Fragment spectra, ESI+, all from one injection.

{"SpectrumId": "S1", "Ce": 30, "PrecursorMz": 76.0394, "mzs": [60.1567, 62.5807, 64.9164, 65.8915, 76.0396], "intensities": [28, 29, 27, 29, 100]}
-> Composition C2H6NO2+; not identified further. A better scan would help confirm this. Some main peaks are unassigned, so the spectrum may be mixed. Elutes at 839 s.

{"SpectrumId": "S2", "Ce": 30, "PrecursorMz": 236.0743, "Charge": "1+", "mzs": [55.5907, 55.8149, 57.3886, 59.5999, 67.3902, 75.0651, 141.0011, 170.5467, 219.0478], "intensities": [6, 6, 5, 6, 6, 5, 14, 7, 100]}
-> Tentative composition C12H14NO2S+. Estimated probability 0.85. Elutes at 827 s.
Peak assignments: 141.0011 C6H5O2S+ (C6H9N lost); 219.0478 C12H11O2S+ (NH3 lost)

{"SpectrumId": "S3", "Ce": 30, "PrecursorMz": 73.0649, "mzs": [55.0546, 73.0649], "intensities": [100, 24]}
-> Composition C4H9O+; not identified further. A better scan would help confirm this. Estimated probability 0.98. Elutes at 819 s.
Candidates for C4H8O [M+H]+, with the chance of each: 2-methylpropanal, CC(C)C=O, p=0.13; Butanone, CCC(C)=O, p=0.07; Butanal, CCCC=O, p=0.03; none of these, p=0.77
Peak assignments: 55.0546 C4H7+ (H2O lost); 73.0649 C4H9O+ (precursor)

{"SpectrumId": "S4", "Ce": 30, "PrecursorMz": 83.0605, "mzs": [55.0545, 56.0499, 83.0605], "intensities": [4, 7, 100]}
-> Likely formula C4H6N2 ([M+H]+, ion C4H7N2+). Estimated probability 0.93. Elutes at 818 s.
Candidates for C4H6N2 [M+H]+, with the chance of each: Fomepizole, Cc1cn[nH]c1, p=0.10; 4-methylimidazole, Cc1cnc[nH]1, p=0.05; N-methylpyrazole, Cn1cccn1, p=0.04; 5-methyl-1H-pyrazole, Cc1ccn[nH]1, p=0.03; 1-Methylimidazole, Cn1ccnc1, p=0.03; none of these, p=0.75
Peak assignments: 56.0499 C3H6N+ (HCN lost); 83.0605 C4H7N2+ (precursor)

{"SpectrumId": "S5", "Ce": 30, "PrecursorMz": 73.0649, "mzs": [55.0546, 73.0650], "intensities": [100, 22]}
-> Likely formula C4H8O ([M+H]+, ion C4H9O+). Estimated probability 0.72. Elutes at 831 s.
Candidates for C4H8O [M+H]+, with the chance of each: 2-methylpropanal, CC(C)C=O, p=0.34; Butanone, CCC(C)=O, p=0.11; Butanal, CCCC=O, p=0.05; none of these, p=0.50
Peak assignments: 55.0546 C4H7+ (H2O lost); 73.0650 C4H9O+ (precursor)

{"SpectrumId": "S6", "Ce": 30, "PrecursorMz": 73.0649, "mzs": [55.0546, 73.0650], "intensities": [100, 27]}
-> Composition C4H9O+; not identified further. A better scan would help confirm this. Estimated probability 0.98. Elutes at 827 s.
Candidates for C4H8O [M+H]+, with the chance of each: 2-methylpropanal, CC(C)C=O, p=0.13; Butanone, CCC(C)=O, p=0.07; Butanal, CCCC=O, p=0.03; none of these, p=0.77
Peak assignments: 55.0546 C4H7+ (H2O lost); 73.0650 C4H9O+ (precursor)

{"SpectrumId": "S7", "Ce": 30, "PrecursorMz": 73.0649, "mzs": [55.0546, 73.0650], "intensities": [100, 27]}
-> Likely formula C4H8O ([M+H]+, ion C4H9O+). Estimated probability 0.95. Elutes at 834 s.
Candidates for C4H8O [M+H]+, with the chance of each: Butanone, CCC(C)=O, p=0.47; 2-methylpropanal, CC(C)C=O, p=0.11; none of these, p=0.42
Peak assignments: 55.0546 C4H7+ (H2O lost); 73.0650 C4H9O+ (precursor)

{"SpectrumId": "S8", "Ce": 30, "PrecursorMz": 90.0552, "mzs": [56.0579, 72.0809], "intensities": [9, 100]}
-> Composition C3H8NO2+; not identified further. A better scan would help confirm this. Some main peaks are unassigned, so the spectrum may be mixed. Elutes at 838 s.

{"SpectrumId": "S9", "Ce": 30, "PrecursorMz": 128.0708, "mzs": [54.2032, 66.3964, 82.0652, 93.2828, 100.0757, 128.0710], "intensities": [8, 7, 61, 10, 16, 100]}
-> Composition C6H10NO2+; not identified further. A better scan would help confirm this. Estimated probability 0.96. Elutes at 837 s.
Peak assignments: 82.0652 C5H8N+ (CH2O2 lost); 100.0757 C5H10NO+ (CO lost); 128.0710 C6H10NO2+ (precursor)

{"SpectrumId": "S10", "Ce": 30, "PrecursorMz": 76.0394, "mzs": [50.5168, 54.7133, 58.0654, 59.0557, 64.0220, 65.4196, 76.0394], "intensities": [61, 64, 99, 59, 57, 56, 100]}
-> Tentative composition C2H6NO2+. Some main peaks are unassigned, so the spectrum may be mixed. Elutes at 818 s.

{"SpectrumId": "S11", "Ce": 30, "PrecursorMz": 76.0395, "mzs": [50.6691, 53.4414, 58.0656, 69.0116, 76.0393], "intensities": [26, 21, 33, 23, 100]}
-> Composition C2H6NO2+; not identified further. A better scan would help confirm this. Some main peaks are unassigned, so the spectrum may be mixed. Elutes at 829 s.

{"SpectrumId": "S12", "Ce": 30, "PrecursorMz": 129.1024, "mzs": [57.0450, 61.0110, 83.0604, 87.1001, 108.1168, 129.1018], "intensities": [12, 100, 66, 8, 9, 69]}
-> Tentative composition C6H13N2O+. The spectrum may be mixed. Elutes at 819 s.

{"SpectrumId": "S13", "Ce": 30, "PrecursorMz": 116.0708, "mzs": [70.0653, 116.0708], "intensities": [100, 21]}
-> Likely formula C5H9NO2 ([M+H]+, ion C5H10NO2+). A better scan would help confirm this. Estimated probability 0.73. Elutes at 827 s.
Candidates for C5H9NO2 [M+H]+, with the chance of each: Proline, O=C(O)C1CCCN1, p=0.32; none of these, p=0.68
Peak assignments: 70.0653 C4H8N+ (CH2O2 lost); 116.0708 C5H10NO2+ (precursor)

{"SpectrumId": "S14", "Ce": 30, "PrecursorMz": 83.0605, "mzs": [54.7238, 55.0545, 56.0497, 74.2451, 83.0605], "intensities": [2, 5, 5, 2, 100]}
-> Likely formula C4H6N2 ([M+H]+, ion C4H7N2+). Elutes at 815 s.

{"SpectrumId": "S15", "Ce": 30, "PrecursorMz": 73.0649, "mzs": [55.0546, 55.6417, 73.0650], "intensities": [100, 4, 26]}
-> Likely formula C4H8O ([M+H]+, ion C4H9O+). Estimated probability 0.95. Elutes at 824 s.
Candidates for C4H8O [M+H]+, with the chance of each: Butanone, CCC(C)=O, p=0.47; 2-methylpropanal, CC(C)C=O, p=0.11; none of these, p=0.42
Peak assignments: 55.0546 C4H7+ (H2O lost); 73.0650 C4H9O+ (precursor)

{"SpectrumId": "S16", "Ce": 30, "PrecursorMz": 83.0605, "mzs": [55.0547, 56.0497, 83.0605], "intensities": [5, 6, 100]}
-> Likely formula C4H6N2 ([M+H]+, ion C4H7N2+). Estimated probability 0.93. Elutes at 836 s.
Candidates for C4H6N2 [M+H]+, with the chance of each: Fomepizole, Cc1cn[nH]c1, p=0.21; 4-methylimidazole, Cc1cnc[nH]1, p=0.05; N-methylpyrazole, Cn1cccn1, p=0.04; 5-methyl-1H-pyrazole, Cc1ccn[nH]1, p=0.03; 1-Methylimidazole, Cn1ccnc1, p=0.03; none of these, p=0.64
Peak assignments: 56.0497 C3H6N+ (HCN lost); 83.0605 C4H7N2+ (precursor)

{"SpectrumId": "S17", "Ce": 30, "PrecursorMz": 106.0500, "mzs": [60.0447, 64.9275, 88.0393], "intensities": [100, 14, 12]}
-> [M+H]+ of C3H7NO3; best candidate, uncertain: SERINE, NC(CO)C(=O)O. Estimated probability 0.62. Elutes at 825 s.
Candidates for C3H7NO3 [M+H]+, with the chance of each: SERINE, NC(CO)C(=O)O, p=0.62; none of these, p=0.38
Peak assignments: 60.0447 C2H6NO+ (CH2O2 lost); 88.0393 C3H6NO2+ (H2O lost)

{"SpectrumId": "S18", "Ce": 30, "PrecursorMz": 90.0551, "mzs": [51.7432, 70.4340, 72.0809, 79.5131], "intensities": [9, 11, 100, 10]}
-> Composition C3H8NO2+; not identified further. A better scan would help confirm this. Some main peaks are unassigned, so the spectrum may be mixed. Elutes at 820 s.

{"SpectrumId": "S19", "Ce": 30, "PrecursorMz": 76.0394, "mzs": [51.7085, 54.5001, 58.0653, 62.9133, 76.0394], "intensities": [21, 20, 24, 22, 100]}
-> Composition C2H6NO2+; not identified further. A better scan would help confirm this. Elutes at 832 s.

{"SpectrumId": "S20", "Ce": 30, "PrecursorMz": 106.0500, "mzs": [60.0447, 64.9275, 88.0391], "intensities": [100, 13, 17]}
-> [M+H]+ of C3H7NO3; best candidate, uncertain: SERINE, NC(CO)C(=O)O. Class: Carboxylic acids and derivatives. Estimated probability 0.62. Elutes at 821 s.
Candidates for C3H7NO3 [M+H]+, with the chance of each: SERINE, NC(CO)C(=O)O, p=0.62; none of these, p=0.38
Peak assignments: 60.0447 C2H6NO+ (CH2O2 lost); 88.0391 C3H6NO2+ (H2O lost)

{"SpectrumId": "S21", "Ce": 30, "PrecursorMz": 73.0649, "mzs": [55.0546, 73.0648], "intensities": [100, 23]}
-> Likely formula C4H8O ([M+H]+, ion C4H9O+). Estimated probability 0.95. Elutes at 838 s.
Candidates for C4H8O [M+H]+, with the chance of each: Butanone, CCC(C)=O, p=0.47; 2-methylpropanal, CC(C)C=O, p=0.11; none of these, p=0.42
Peak assignments: 55.0546 C4H7+ (H2O lost); 73.0648 C4H9O+ (precursor)

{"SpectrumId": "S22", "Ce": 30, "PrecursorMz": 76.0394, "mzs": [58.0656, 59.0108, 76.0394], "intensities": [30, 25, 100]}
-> Composition C2H6NO2+; not identified further. A better scan would help confirm this. Elutes at 822 s.

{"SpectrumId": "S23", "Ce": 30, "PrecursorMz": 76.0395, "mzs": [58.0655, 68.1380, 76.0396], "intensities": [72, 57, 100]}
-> Composition C2H6NO2+; not identified further. A better scan would help confirm this. Some main peaks are unassigned, so the spectrum may be mixed. Elutes at 835 s.

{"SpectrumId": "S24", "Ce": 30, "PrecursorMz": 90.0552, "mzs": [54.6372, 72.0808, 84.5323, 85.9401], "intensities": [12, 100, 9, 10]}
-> Composition C3H8NO2+; not identified further. A better scan would help confirm this. Some main peaks are unassigned, so the spectrum may be mixed. Elutes at 825 s.

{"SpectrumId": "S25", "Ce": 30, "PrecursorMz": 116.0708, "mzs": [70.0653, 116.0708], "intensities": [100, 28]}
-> Likely formula C5H9NO2 ([M+H]+, ion C5H10NO2+). A better scan would help confirm this. Estimated probability 0.73. Elutes at 823 s.
Candidates for C5H9NO2 [M+H]+, with the chance of each: Proline, O=C(O)C1CCCN1, p=0.32; none of these, p=0.68
Peak assignments: 70.0653 C4H8N+ (CH2O2 lost); 116.0708 C5H10NO2+ (precursor)

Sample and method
Sample origin: Arabidopsis thaliana
Acquired on: Thermo Q Exactive HF hybrid Orbitrap
Material: plant tissue
Method: HILIC amide, positive mode
Dataset: Arabidopsis Nit1 knockout metabolomics
